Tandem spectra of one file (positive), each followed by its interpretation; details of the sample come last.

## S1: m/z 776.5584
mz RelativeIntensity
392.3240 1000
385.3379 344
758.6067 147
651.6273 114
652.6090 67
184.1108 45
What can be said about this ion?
Tentative composition C45H79NO7P+. This scan alone may not settle the call. Observed at 21.5 min.

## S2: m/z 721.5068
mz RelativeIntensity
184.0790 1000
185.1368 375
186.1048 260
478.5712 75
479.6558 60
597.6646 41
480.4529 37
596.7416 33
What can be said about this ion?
Tentative composition C38H73O12+. This scan alone may not settle the call. Some main peaks are unassigned, so the spectrum may be mixed. Observed at 21.2 min.

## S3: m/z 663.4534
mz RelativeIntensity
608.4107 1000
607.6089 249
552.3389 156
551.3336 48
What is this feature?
Composition C42H64O4P+; not identified further. This scan alone may not settle the call. Observed at 21.3 min.

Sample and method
Mass spectrometer: LTQ Velos ETD
Run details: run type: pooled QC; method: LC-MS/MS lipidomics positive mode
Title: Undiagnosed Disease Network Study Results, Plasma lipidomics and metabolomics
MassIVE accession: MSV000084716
